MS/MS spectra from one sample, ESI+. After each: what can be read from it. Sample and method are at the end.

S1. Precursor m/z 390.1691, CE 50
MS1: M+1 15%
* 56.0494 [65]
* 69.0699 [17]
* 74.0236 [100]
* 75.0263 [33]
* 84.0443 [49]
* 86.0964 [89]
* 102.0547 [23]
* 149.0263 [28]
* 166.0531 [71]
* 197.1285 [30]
C16H28N3O6S+; most likely C16H27N3O6S as [M+H]+. No structure assigned. Class: Polypeptides. Observed at 305 s.
Peak assignments: 56.0494 C3H6N+; 69.0699 C5H9+; 74.0236 C2H4NO2+; 84.0443 C4H6NO+; 86.0964 C5H12N+; 102.0547 C4H8NO2+; 149.0263 C5H9O3S+; 166.0531 C5H12NO3S+; 197.1285 C10H17N2O2+ (loss of C6H11NO4S)
Chance of each structure for C16H27N3O6S [M+H]+: CCC(C)C(NC(=O)C1CCC(=O)N1)C(=O)NC(CCS(C)=O)C(=O)O (in silico): 0.11; CC(C)CC(NC(=O)C1CCC(=O)N1)C(=O)NC(CCS(C)=O)C(=O)O (in silico): 0.03; other: 0.86

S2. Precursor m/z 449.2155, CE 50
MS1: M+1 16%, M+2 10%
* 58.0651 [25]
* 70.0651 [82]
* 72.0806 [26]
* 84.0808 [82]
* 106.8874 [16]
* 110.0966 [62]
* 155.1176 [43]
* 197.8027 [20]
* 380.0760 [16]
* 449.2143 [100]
Likely CC(C)C(N)C(=O)NC(C(=O)N1CCCC1C(=O)N1CCCC1C(=O)O)C(C)C or a close isomer (C20H34N4O5, [M+K]+). Class: Polypeptides. This ion alone may not settle the call. Observed at 317 s.
Peak assignments: 58.0651 C3H8N+; 70.0651 C4H8N+; 72.0806 C4H10N+; 84.0808 C5H10N+; 110.0966 C7H12N+; 155.1176 C8H15N2O+; 449.2143 C20H34KN4O5+ (precursor)

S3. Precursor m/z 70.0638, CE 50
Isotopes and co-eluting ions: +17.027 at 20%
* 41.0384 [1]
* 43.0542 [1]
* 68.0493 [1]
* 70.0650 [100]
Tentative composition C4H8N+. Observed at 307 s.
Peak assignments: 41.0384 C3H5+ (loss of CH3N); 43.0542 C3H7+ (loss of HCN); 70.0650 C4H8N+ (precursor)

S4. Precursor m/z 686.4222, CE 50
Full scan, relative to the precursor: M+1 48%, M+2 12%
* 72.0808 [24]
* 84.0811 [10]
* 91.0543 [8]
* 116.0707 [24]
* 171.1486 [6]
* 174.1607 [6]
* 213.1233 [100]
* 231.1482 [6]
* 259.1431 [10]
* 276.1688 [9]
Tentative composition C35H56N7O7+. Observed at 312 s.
Peak assignments: 72.0808 C4H10N+; 84.0811 C5H10N+; 91.0543 C7H7+; 116.0707 C5H10NO2+; 171.1486 C9H19N2O+; 174.1607 C8H20N3O+; 213.1233 C10H17N2O3+; 231.1482 C14H19N2O+; 259.1431 C15H19N2O2+

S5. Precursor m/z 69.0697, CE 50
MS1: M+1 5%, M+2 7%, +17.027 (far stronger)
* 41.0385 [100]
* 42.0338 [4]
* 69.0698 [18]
Composition C5H9+; not identified further. Observed at 318 s.
Peak assignments: 41.0385 C3H5+ (loss of C2H4); 69.0698 C5H9+ (precursor)
Chance of each structure for C5H10O [M+H-H2O]+: 2-methyl-3-buten-2-ol, C=CC(C)(C)O: 0.16; 1-methylcyclobutan-1-ol, CC1(O)CCC1: 0.03; other: 0.81

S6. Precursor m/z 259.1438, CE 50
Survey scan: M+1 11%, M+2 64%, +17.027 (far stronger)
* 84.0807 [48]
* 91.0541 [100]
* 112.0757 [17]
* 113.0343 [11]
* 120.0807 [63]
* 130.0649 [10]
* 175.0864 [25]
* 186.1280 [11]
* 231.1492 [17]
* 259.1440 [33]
C15H19N2O2+; most likely C15H18N2O2 as [M+H]+. No structure assigned. Class: Carboxylic acids and derivatives. Observed at 317 s.
Peak assignments: 84.0807 C5H10N+ (loss of C10H9NO2); 91.0541 C7H7+ (loss of C8H12N2O2); 112.0757 C6H10NO+ (loss of C9H9NO); 113.0343 C4H5N2O2+ (loss of C11H14); 120.0807 C8H10N+ (loss of C7H9NO2); 130.0649 C9H8N+ (loss of C6H11NO2); 175.0864 C10H11N2O+ (loss of C5H8O); 186.1280 C13H16N+ (loss of C2H3NO2); 231.1492 C14H19N2O+ (loss of CO); 259.1440 C15H19N2O2+ (precursor)

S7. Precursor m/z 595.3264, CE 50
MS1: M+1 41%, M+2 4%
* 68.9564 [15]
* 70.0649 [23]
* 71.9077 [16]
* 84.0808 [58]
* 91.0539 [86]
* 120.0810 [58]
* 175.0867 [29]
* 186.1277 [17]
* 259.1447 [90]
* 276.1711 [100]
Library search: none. Formula: undetermined. Small ions: 120.0810 C8H10N+, 91.0539 C7H7+, 84.0808 C5H10N+, 70.0649 C4H8N+. Observed at 316 s.

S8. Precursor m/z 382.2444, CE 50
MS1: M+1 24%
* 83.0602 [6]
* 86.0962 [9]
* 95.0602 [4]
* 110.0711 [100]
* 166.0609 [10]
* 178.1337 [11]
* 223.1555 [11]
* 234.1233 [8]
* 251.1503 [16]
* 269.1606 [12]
Tentatively CCC(C)C(N)C(=O)NC(Cc1cnc[nH]1)C(=O)NC(CC(C)C)C(=O)O or a related isomer (C18H31N5O4, [M+H]+). Class: Polypeptides. Observed at 318 s.
Peak assignments: 83.0602 C4H7N2+; 86.0962 C5H12N+; 95.0602 C5H7N2+; 110.0711 C5H8N3+; 166.0609 C7H8N3O2+; 178.1337 C10H16N3+; 223.1555 C11H19N4O+ (loss of C7H13NO3); 234.1233 C12H16N3O2+ (loss of C6H16N2O2); 251.1503 C12H19N4O2+ (loss of C6H13NO2); 269.1606 C12H21N4O3+ (loss of C6H11NO)
Chance of each structure for C18H31N5O4 [M+H]+: CC(C)CC(N)C(=O)NC(Cc1cnc[nH]1)C(=O)NC(CC(C)C)C(=O)O: 0.15; CCC(C)C(NC(=O)C(Cc1cnc[nH]1)NC(=O)C(N)CC(C)C)C(=O)O: 0.09; CCC(C)C(N)C(=O)NC(Cc1cnc[nH]1)C(=O)NC(CC(C)C)C(=O)O: 0.05; CCC(C)C(N)C(=O)NC(Cc1cnc[nH]1)C(=O)NC(C(=O)O)C(C)CC: 0.04; other: 0.67

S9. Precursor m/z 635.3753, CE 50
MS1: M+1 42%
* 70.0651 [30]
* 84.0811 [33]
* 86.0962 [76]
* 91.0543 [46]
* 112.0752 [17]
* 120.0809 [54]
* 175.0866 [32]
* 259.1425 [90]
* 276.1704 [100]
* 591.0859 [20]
Tentative composition C31H51N6O8+. Observed at 312 s.
Peak assignments: 70.0651 C4H8N+; 84.0811 C5H10N+; 86.0962 C5H12N+; 91.0543 C7H7+; 112.0752 C6H10NO+; 120.0809 C8H10N+; 175.0866 C10H11N2O+; 259.1425 C13H17N5O+•; 276.1704 C15H22N3O2+

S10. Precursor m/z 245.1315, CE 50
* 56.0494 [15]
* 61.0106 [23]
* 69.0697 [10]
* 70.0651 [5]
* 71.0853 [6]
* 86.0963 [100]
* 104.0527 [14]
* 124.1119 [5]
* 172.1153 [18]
C11H21N2O2S+; most likely C11H20N2O2S as [M+H]+. No structure assigned. The spectrum may be mixed. Observed at 312 s.
Peak assignments: 56.0494 C3H6N+ (loss of C8H15NO2S); 61.0106 C2H5S+ (loss of C9H16N2O2); 69.0697 C5H9+ (loss of C6H12N2O2S); 70.0651 C4H8N+ (loss of C7H13NO2S); 71.0853 C5H11+ (loss of C6H10N2O2S); 86.0963 C5H12N+ (loss of C6H9NO2S); 104.0527 C4H10NS+ (loss of C7H11NO2); 124.1119 C8H14N+ (loss of C3H7NO2S); 172.1153 C9H18NS+ (loss of C2H3NO2)
Chance of each structure for C11H20N2O2S [M+H]+: 3-butan-2-yl-6-(2-methylsulfanylethyl)piperazine-2,5-dione, CCC(C)C1NC(=O)C(CCSC)NC1=O (in silico): 0.08; cyclo(L-leucyl-methionyl), CSCCC1NC(=O)C(CC(C)C)NC1=O: 0.05; other: 0.87

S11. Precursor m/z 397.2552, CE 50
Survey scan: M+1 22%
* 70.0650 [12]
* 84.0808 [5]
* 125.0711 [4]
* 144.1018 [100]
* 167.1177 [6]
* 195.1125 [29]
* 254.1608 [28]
Tentative composition C18H33N6O4+. Observed at 309 s.
Peak assignments: 70.0650 C4H8N+; 84.0808 C5H10N+; 125.0711 C6H9N2O+; 144.1018 C7H14NO2+; 167.1177 C9H15N2O+; 195.1125 C10H15N2O2+; 254.1608 C11H20N5O2+ (loss of C7H13NO2)

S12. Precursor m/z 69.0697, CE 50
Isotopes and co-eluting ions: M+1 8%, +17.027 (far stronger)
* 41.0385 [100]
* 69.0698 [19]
Tentative composition C5H9+. Observed at 313 s.
Peak assignments: 41.0385 C3H5+ (loss of C2H4); 69.0698 C5H9+ (precursor)

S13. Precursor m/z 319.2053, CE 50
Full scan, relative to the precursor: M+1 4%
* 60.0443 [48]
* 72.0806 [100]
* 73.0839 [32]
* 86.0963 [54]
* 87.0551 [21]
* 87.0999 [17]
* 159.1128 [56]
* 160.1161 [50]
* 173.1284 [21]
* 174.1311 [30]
C14H28N3O5+; most likely C14H27N3O5 as [M+H]+. No structure assigned. What was isolated is the M+1 isotope of that ion. Observed at 319 s.

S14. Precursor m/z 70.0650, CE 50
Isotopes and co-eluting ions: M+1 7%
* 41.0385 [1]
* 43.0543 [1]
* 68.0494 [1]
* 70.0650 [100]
Composition C4H8N+; not identified further. Observed at 312 s.
Peak assignments: 41.0385 C3H5+ (loss of CH3N); 43.0543 C3H7+ (loss of HCN); 70.0650 C4H8N+ (precursor)

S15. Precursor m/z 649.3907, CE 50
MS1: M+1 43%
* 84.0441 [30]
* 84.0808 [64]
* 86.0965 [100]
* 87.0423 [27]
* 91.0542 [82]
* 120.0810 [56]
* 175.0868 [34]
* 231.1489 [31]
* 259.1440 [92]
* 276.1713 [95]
Tentative composition C32H53N6O8+. Observed at 315 s.
Peak assignments: 84.0441 C4H6NO+; 84.0808 C5H10N+; 86.0965 C5H12N+; 91.0542 C7H7+; 120.0810 C8H10N+; 175.0868 C10H11N2O+; 231.1489 C14H19N2O+; 259.1440 C15H19N2O2+; 276.1713 C15H22N3O2+

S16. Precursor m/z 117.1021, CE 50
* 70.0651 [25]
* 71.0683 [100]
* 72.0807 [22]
Composition C5H13N2O+; not identified further. Some main peaks are unassigned, so the spectrum may be mixed. The spectrum may be mixed. Observed at 314 s.

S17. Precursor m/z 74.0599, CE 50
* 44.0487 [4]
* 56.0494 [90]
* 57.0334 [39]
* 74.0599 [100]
Composition C3H8NO+; not identified further. May be an in-source fragment. Observed at 312 s.
Peak assignments: 44.0487 C2H6N+ (loss of CH2O); 56.0494 C3H6N+ (loss of H2O); 57.0334 C3H5O+ (loss of NH3); 74.0599 C3H8NO+ (precursor)

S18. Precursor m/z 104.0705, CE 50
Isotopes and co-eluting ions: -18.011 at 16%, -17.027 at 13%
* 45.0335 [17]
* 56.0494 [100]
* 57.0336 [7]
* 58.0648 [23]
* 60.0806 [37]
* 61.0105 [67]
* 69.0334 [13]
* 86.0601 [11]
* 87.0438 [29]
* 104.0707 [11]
C4H10NO2+; most likely C4H9NO2 as [M+H]+. No structure assigned. Observed at 311 s.
Peak assignments: 45.0335 C2H5O+ (loss of C2H5NO); 56.0494 C3H6N+ (loss of CH4O2); 57.0336 C3H5O+ (loss of CH5NO); 58.0648 C3H8N+ (loss of CH2O2); 60.0806 C3H10N+ (loss of CO2); 69.0334 C4H5O+ (loss of H2O + NH3); 86.0601 C4H8NO+ (loss of H2O); 87.0438 C4H7O2+ (loss of NH3); 104.0707 C4H10NO2+ (precursor)
Chance of each structure for C4H9NO2 [M+H]+: (3-aminooxetan-3-yl)methanol, NC1(CO)COC1: 0.11; other: 0.89

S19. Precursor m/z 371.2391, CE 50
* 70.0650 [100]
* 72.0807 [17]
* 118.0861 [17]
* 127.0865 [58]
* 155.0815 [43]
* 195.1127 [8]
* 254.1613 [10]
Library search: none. Tentative formulas, best first: C16H31N6O4+, score 0.10. Small ions: 155.0815 C7H11N2O2+, 127.0865 C6H11N2O+, 118.0861 C5H12NO2+, 72.0807 C4H10N+, 70.0650 C4H8N+. The spectrum may be mixed. Observed at 305 s.

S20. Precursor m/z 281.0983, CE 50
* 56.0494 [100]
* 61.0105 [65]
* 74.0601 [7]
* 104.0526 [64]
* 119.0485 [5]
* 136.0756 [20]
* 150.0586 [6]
Likely H-met-met-oh, CSCCC(N)C(=O)NC(CCSC)C(=O)O or a close isomer (C10H20N2O3S2, [M+H]+). Class: Carboxylic acids and derivatives. Observed at 307 s.
Peak assignments: 56.0494 C3H6N+; 61.0105 C2H5S+; 74.0601 C3H8NO+; 104.0526 C4H10NS+ (loss of C6H11NO3S); 119.0485 C8H7O+ (loss of C2H14N2O2S2); 136.0756 C8H10NO+ (loss of C2H11NO2S2); 150.0586 C5H12NO2S+ (loss of C5H9NOS)
Chance of each structure for C10H20N2O3S2 [M+H]+: H-met-met-oh, CSCCC(N)C(=O)NC(CCSC)C(=O)O: 0.74; other: 0.26

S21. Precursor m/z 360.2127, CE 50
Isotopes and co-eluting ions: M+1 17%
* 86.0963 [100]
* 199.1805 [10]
C16H30N3O6+; most likely C16H29N3O6 as [M+H]+. No structure assigned. Observed at 314 s.
Peak assignments: 86.0963 C5H12N+; 199.1805 C11H23N2O+ (loss of C5H7NO5)
Chance of each structure for C16H29N3O6 [M+H]+: Ile-Ile-Asp, CCC(C)C(N)C(=O)NC(C(=O)NC(CC(=O)O)C(=O)O)C(C)CC: 0.11; Ile-Leu-Asp, CCC(C)C(N)C(=O)NC(CC(C)C)C(=O)NC(CC(=O)O)C(=O)O: 0.09; Leu-Ile-Asp, CCC(C)C(NC(=O)C(N)CC(C)C)C(=O)NC(CC(=O)O)C(=O)O: 0.08; Leu-Leu-Asp, CC(C)CC(N)C(=O)NC(CC(C)C)C(=O)NC(CC(=O)O)C(=O)O: 0.06; other: 0.66

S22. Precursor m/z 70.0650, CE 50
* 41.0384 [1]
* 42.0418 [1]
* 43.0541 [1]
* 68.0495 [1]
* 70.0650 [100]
Composition C4H8N+; not identified further. May be an in-source fragment. Observed at 317 s.
Peak assignments: 41.0384 C3H5+ (loss of CH3N); 43.0541 C3H7+ (loss of HCN); 70.0650 C4H8N+ (precursor)

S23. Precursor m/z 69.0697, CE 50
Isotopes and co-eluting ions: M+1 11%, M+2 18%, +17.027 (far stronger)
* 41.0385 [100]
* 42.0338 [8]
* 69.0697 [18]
Tentative composition C5H9+. Observed at 308 s.
Peak assignments: 41.0385 C3H5+ (loss of C2H4); 69.0697 C5H9+ (precursor)
Chance of each structure for C5H10O [M+H-H2O]+: 2-methyl-3-buten-2-ol, C=CC(C)(C)O: 0.11; PRENOL, CC(C)=CCO: 0.04; other: 0.85

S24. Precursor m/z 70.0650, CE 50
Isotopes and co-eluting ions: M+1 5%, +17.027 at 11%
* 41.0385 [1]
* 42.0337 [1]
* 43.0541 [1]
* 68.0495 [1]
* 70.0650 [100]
C4H8N+; most likely C4H7N as [M+H]+. No structure assigned. Observed at 307 s.
Peak assignments: 41.0385 C3H5+ (loss of CH3N); 42.0337 C2H4N+ (loss of C2H4); 43.0541 C3H7+ (loss of HCN); 70.0650 C4H8N+ (precursor)
Chance of each structure for C4H7N [M+H]+: 1-Pyrroline, C1=NCCC1: 0.20; other: 0.80

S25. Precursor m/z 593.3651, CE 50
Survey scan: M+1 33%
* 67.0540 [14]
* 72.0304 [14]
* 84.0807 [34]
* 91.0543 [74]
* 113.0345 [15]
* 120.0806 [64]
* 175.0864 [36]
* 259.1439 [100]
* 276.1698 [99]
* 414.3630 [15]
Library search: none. Tentative formulas, best first: C29H49N6O7+, score 0.34. Small ions: 120.0806 C8H10N+, 113.0345 C4H5N2O2+, 91.0543 C7H7+, 84.0807 C5H10N+, 67.0540 C5H7+. Observed at 316 s.

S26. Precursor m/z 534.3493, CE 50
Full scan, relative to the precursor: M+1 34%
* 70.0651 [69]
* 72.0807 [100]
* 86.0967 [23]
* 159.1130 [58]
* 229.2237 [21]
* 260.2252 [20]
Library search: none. Formula: undetermined. Small ions: 159.1130 C7H15N2O2+, 86.0967 C5H12N+, 72.0807 C4H10N+, 70.0651 C4H8N+. Observed at 318 s.

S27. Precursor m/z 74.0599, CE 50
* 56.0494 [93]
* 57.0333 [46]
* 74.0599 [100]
Composition C3H8NO+; not identified further. May be an in-source fragment. Observed at 308 s.
Peak assignments: 56.0494 C3H6N+ (loss of H2O); 57.0333 C3H5O+ (loss of NH3); 74.0599 C3H8NO+ (precursor)

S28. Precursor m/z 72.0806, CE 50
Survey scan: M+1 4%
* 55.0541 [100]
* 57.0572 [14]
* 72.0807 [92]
Composition C4H10N+; not identified further. Observed at 307 s.
Peak assignments: 55.0541 C4H7+ (loss of NH3); 72.0807 C4H10N+ (precursor)

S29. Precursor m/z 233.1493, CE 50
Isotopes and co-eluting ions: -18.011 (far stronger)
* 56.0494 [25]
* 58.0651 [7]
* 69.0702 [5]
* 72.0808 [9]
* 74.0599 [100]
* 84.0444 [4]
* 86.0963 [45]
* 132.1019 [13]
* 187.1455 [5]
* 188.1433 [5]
C10H21N2O4+; most likely C10H20N2O4 as [M+H]+. No structure assigned. Class: Carboxylic acids and derivatives. Observed at 309 s.
Peak assignments: 56.0494 C3H6N+ (loss of C7H15NO4); 58.0651 C3H8N+ (loss of C7H13NO4); 69.0702 C5H9+ (loss of C5H12N2O4); 72.0808 C4H10N+ (loss of C6H11NO4); 74.0599 C3H8NO+ (loss of C7H13NO3); 84.0444 C4H6NO+ (loss of C6H15NO3); 86.0963 C5H12N+ (loss of C5H9NO4); 132.1019 C6H14NO2+ (loss of C4H7NO2)
Chance of each structure for C10H20N2O4 [M+H]+: Threonylleucine, CC(C)CC(NC(=O)C(N)C(C)O)C(=O)O: 0.30; Thr-Ile, CCC(C)C(NC(=O)C(N)C(C)O)C(=O)O: 0.10; other: 0.60

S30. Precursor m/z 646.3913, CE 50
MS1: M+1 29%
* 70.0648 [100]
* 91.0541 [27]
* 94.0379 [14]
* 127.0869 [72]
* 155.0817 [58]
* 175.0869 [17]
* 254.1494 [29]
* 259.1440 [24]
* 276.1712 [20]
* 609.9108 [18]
C32H52N7O7+; most likely C32H51N7O7 as [M+H]+. No structure assigned. Observed at 311 s.
Peak assignments: 70.0648 C4H8N+; 91.0541 C7H7+; 127.0869 C6H11N2O+; 155.0817 C7H11N2O2+; 175.0869 C10H11N2O+; 254.1494 C12H20N3O3+; 259.1440 C15H19N2O2+; 276.1712 C15H22N3O2+

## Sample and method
Organism: Escherichia coli
MS platform: Thermo Orbitrap Exploris 240
Sample metadata: time: 0 h; material: culture supernatant; dose: 4x MIC; strain: clinical isolate
Title: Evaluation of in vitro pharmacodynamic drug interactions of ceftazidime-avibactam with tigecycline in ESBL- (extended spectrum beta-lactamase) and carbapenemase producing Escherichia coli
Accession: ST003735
